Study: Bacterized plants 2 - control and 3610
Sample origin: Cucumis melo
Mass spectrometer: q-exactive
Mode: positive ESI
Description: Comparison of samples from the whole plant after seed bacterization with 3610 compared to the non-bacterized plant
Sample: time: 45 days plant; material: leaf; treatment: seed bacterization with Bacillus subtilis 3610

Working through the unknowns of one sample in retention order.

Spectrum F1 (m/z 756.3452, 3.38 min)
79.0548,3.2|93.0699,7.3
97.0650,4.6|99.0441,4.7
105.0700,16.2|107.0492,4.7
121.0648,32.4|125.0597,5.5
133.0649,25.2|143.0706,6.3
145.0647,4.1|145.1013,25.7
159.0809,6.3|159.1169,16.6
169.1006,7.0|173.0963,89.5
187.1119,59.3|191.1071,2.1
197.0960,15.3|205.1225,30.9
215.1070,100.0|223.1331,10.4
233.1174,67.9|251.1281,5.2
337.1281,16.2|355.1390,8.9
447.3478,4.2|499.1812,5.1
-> Tentative composition C36H54NO16+. Confidence 0.57.
Peaks:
  m/z 499.1812 C23H31O12+
  m/z 447.3478 C28H47O4+
  m/z 355.1390 C17H23O8+
  m/z 337.1281 C17H21O7+
  m/z 251.1281 C14H19O4+
  m/z 233.1174 C14H17O3+
  m/z 223.1331 C13H19O3+
  m/z 215.1070 C14H15O2+
  m/z 205.1225 C13H17O2+
  m/z 197.0960 C14H13O+
  m/z 187.1119 C13H15O+
  m/z 173.0963 C12H13O+
  m/z 169.1006 C13H13+
  m/z 159.1169 C12H15+
  m/z 159.0809 C11H11O+
  m/z 145.1013 C11H13+
  m/z 145.0647 C10H9O+
  m/z 143.0706 C7H11O3+
  m/z 133.0649 C9H9O+
  m/z 125.0597 C7H9O2+
  m/z 121.0648 C8H9O+
  m/z 107.0492 C7H7O+
  m/z 105.0700 C8H9+
  m/z 99.0441 C5H7O2+
  m/z 97.0650 C6H9O+
  m/z 93.0699 C7H9+

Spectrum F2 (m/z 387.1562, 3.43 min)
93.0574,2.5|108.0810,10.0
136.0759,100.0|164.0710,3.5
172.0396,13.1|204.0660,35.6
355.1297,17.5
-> Losses from the precursor: CH4O to 355.1297. Ranked ion formulas (unconfirmed): C20H23N2O6+ (score 0.50, explains 100%). If right, neutral C20H22N2O6, [M+H]+. Assuming C20H23N2O6+: assigned ions: 355.1297 C19H19N2O5+, 204.0660 C11H10NO3+, 172.0396 C10H6NO2+, 136.0759 C8H10NO+, 108.0810 C7H10N+.

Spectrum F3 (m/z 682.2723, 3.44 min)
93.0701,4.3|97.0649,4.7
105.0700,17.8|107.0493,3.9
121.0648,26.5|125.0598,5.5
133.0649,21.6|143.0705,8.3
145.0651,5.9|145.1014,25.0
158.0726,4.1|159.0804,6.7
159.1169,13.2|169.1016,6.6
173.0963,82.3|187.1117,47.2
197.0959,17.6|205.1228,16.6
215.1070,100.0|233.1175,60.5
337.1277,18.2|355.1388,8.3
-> Ranked ion formulas (unconfirmed): C32H44NO15+ (score 0.74, explains 100%). If right, neutral C32H40O15, [M+NH4]+. Assuming C32H44NO15+: peaks explained: 355.1388 C17H23O8+, 337.1277 C17H21O7+, 233.1175 C14H17O3+, 215.1070 C14H15O2+, 205.1228 C13H17O2+, 197.0959 C14H13O+, 187.1117 C13H15O+, 173.0963 C12H13O+, 169.1016 C13H13+, 159.1169 C12H15+, 159.0804 C11H11O+, 145.1014 C11H13+, 145.0651 C10H9O+, 143.0705 C7H11O3+, 133.0649 C9H9O+, 125.0598 C7H9O2+, 121.0648 C8H9O+, 105.0700 C8H9+, 97.0649 C6H9O+, 93.0701 C7H9+.

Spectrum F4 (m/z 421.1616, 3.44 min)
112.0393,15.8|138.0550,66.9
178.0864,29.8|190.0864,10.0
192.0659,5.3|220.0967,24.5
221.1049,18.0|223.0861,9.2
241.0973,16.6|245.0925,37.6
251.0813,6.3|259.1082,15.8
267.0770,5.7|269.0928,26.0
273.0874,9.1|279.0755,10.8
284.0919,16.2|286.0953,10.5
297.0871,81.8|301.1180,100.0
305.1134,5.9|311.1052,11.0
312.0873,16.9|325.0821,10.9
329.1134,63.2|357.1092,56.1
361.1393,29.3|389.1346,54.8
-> Reads as metal adduct ion. Confidence 0.59.

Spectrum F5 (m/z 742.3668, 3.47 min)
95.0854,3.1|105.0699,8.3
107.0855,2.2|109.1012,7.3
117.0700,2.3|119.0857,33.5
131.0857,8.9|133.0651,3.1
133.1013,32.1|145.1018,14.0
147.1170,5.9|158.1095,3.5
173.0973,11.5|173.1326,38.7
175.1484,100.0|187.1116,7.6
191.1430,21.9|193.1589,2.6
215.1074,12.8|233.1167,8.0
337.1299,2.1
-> By mass alone: 173.1326 C13H17+, 147.1170 C11H15+, 145.1018 C11H13+, 133.1013 C10H13+, 131.0857 C10H11+, 119.0857 C9H11+, 109.1012 C8H13+, 105.0699 C8H9+. Ranked ion formulas (unconfirmed): C36H56NO15+ (score 0.29, explains 95%).

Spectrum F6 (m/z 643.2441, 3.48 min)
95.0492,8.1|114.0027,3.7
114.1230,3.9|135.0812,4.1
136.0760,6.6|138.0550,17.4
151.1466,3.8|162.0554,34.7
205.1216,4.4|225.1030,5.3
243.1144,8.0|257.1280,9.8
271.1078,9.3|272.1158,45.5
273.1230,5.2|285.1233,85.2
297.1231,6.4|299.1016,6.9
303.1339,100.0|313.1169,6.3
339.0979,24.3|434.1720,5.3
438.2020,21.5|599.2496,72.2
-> By mass alone: 138.0550 C7H8NO2+, 136.0760 C8H10NO+, 95.0492 C6H7O+.

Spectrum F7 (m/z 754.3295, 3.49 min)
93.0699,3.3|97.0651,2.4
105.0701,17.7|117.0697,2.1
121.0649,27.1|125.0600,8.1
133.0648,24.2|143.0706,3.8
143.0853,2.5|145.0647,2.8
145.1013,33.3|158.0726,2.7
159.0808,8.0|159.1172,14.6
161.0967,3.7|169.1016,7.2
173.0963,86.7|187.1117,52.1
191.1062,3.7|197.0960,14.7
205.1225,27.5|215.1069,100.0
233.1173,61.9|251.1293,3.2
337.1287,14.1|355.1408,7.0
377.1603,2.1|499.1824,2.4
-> Tentative composition C36H52NO16+. Confidence 0.54.
Peaks:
  m/z 337.1287 C17H21O7+
  m/z 233.1173 C14H17O3+
  m/z 215.1069 C14H15O2+
  m/z 205.1225 C13H17O2+
  m/z 197.0960 C14H13O+
  m/z 187.1117 C13H15O+
  m/z 173.0963 C12H13O+
  m/z 169.1016 C13H13+
  m/z 159.1172 C12H15+
  m/z 159.0808 C11H11O+
  m/z 145.1013 C11H13+
  m/z 133.0648 C9H9O+
  m/z 125.0600 C7H9O2+
  m/z 121.0649 C8H9O+
  m/z 105.0701 C8H9+

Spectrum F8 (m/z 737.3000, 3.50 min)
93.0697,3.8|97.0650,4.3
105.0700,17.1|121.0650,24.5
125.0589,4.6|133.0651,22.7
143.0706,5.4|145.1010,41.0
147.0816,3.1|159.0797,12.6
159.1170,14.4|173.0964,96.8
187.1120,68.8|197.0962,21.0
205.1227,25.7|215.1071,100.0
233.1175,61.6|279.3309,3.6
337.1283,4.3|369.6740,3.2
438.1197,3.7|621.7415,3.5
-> By mass alone: 159.1170 C12H15+, 145.1010 C11H13+, 143.0706 C7H11O3+, 121.0650 C8H9O+, 105.0700 C8H9+.

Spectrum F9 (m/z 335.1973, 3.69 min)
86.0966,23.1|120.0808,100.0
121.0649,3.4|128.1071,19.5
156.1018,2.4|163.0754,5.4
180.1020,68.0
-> [M+H]+ of C18H26N2O4; a weak lead is COC(=O)C(Cc1ccccc1)NC(=O)C(CC(C)C)NC(C)=O or something close to it. Confidence 0.63.
Peaks:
  m/z 180.1020 C10H14NO2+ (loss of C8H13NO2)
  m/z 163.0754 C10H11O2+ (loss of C8H16N2O2)
  m/z 128.1071 C7H14NO+
  m/z 120.0808 C8H10N+
  m/z 86.0966 C5H12N+
Ranked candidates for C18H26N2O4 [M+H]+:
  0.63 COC(=O)C(Cc1ccccc1)NC(=O)C(CC(C)C)NC(C)=O
  0.37 other

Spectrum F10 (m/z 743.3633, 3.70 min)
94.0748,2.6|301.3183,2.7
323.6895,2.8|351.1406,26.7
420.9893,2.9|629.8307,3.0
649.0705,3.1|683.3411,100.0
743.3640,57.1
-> [M+Na]+ of C38H56O13; a weak lead is Cucurbitacin B 2-O-beta-D-glucoside, CC(=O)OC(C)(C)C=CC(=O)C(C)(O)C1C(O)CC2(C)C3CC=C4C(CC(OC5OC(CO)C(O)C(O)C5O)C(=O)C4(C)C)C3(C)C(=O)CC12C or something close to it. Class: Steroids and steroid derivatives. Confidence 0.64.
Peaks:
  m/z 743.3640 C38H56NaO13+ (precursor)
  m/z 683.3411 C36H52NaO11+ (loss of C2H4O2)
  m/z 351.1406 C16H24NaO7+
Ranked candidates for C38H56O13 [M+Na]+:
  0.25 Cucurbitacin B 2-O-beta-D-glucoside, CC(=O)OC(C)(C)C=CC(=O)C(C)(O)C1C(O)CC2(C)C3CC=C4C(CC(OC5OC(CO)C(O)C(O)C5O)C(=O)C4(C)C)C3(C)C(=O)CC12C
  0.04 CC(=O)OC(C)(C)C=CC(=O)C(C)(O)C1C(OC2OC(CO)C(O)C(O)C2O)CC2(C)C3CC=C4C(CC(O)C(=O)C4(C)C)C3(C)C(=O)CC12C
  0.71 other

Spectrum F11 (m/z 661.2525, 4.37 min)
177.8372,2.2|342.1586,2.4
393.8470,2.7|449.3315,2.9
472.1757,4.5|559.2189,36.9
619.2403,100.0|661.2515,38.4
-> Losses from the precursor: C2H2O to 619.2403. Ranked ion formulas (unconfirmed): C37H38N2NaO8+ (score 0.15, explains 76%).

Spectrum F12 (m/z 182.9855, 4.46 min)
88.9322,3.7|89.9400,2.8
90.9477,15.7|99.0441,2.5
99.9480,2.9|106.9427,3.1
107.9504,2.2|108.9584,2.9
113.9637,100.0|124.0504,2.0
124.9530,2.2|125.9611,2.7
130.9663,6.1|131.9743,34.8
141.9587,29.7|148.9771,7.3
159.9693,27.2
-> Reads as inorganic or metal-containing ion. Confidence 0.80.

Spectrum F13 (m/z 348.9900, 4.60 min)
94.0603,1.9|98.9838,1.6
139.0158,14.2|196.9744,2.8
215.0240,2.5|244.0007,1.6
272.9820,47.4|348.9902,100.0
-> Likely Tris(1-chloro-2-propyl)phosphate, CC(CCl)OP(=O)(OC(C)CCl)OC(C)CCl or a close isomer (C9H18Cl3O4P, [M+Na]+). Confidence 0.76.
Ranked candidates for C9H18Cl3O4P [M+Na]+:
  0.48 Tris(1-chloro-2-propyl)phosphate, CC(CCl)OP(=O)(OC(C)CCl)OC(C)CCl
  0.07 Tris(3-chloropropyl) phosphate, O=P(OCCCCl)(OCCCCl)OCCCCl
  0.06 bis(1-chloropropan-2-yl) 2-chloropropyl phosphate, CC(Cl)COP(=O)(OC(C)CCl)OC(C)CCl
  0.06 Tris(2-chloropropyl) phosphate, CC(Cl)COP(=O)(OCC(C)Cl)OCC(C)Cl
  0.33 other

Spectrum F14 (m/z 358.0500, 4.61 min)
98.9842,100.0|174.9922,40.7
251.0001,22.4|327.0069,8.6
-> Tentative composition C10H24Cl3NO4P+. Confidence 0.78.
Peaks:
  m/z 327.0069 C9H19Cl3O4P+ (loss of CH5N)
Ranked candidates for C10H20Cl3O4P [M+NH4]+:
  0.06 CC(CCl)OP(=O)(OC(C)CCl)OC(C)CCCl (in silico)
  0.05 O=P(OCCCCl)(OCCCCl)OCCCCCl (in silico)
  0.05 CCC(Cl)COP(=O)(OCC(C)Cl)OCC(C)Cl (in silico)
  0.84 other

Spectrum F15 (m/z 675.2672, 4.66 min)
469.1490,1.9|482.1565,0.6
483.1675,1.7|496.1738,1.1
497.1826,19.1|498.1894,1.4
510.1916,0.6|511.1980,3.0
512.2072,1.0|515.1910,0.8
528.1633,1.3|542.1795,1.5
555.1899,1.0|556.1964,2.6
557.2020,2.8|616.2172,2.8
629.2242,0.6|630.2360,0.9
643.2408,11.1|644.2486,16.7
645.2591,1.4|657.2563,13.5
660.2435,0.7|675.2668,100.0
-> Losses from the precursor: H2O to 657.2563, CH4O to 643.2408. Ranked ion formulas (unconfirmed): C32H40FN4O11+ (score 0.79, explains 100%); C35H39N4O10+ (score 0.10, explains 97%). If right, neutral C32H39FN4O11, [M+H]+. Assuming C32H40FN4O11+: assigned ions: 657.2563 C32H38FN4O10+, 645.2591 C31H38FN4O10+, 643.2408 C31H36FN4O10+, 616.2172 C31H35FNO11+.

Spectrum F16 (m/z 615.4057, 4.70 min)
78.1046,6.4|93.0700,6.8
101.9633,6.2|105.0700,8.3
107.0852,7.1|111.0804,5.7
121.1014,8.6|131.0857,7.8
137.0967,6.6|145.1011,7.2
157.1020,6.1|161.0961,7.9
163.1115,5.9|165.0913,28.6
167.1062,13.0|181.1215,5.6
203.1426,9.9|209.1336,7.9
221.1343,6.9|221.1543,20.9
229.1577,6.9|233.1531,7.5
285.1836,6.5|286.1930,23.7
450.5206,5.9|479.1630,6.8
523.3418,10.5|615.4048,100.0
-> Tentative composition C40H55O5+. Confidence 0.56.
Peaks:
  m/z 615.4048 C40H55O5+ (precursor)
  m/z 523.3418 C33H47O5+ (loss of C7H8)
  m/z 286.1930 C19H26O2+•
  m/z 233.1531 C15H21O2+
  m/z 221.1543 C14H21O2+
  m/z 203.1426 C14H19O+
  m/z 181.1215 C11H17O2+
  m/z 167.1062 C10H15O2+
  m/z 165.0913 C10H13O2+
  m/z 163.1115 C11H15O+
  m/z 161.0961 C11H13O+
  m/z 157.1020 C12H13+
  m/z 145.1011 C11H13+
  m/z 137.0967 C9H13O+
  m/z 131.0857 C10H11+
  m/z 121.1014 C9H13+
  m/z 111.0804 C7H11O+
  m/z 107.0852 C8H11+
  m/z 105.0700 C8H9+
  m/z 93.0700 C7H9+

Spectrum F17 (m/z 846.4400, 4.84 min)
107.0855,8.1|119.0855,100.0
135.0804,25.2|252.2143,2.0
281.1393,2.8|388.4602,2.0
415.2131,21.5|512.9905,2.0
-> By mass alone: 135.0804 C9H11O+, 119.0855 C9H11+, 107.0855 C8H11+.

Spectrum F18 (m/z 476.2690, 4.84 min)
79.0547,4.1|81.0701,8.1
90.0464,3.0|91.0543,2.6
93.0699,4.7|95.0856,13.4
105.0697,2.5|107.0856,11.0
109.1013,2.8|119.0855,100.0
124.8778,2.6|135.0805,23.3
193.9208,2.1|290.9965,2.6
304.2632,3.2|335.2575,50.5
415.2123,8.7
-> By mass alone: 135.0805 C9H11O+, 119.0855 C9H11+, 107.0856 C8H11+, 95.0856 C7H11+, 81.0701 C6H9+. Ranked ion formulas (unconfirmed): C23H42NO7S+ (score 0.36, explains 85%).

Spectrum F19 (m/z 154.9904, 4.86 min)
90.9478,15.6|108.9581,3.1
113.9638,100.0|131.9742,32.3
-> Reads as inorganic or metal-containing ion. Confidence 0.80.
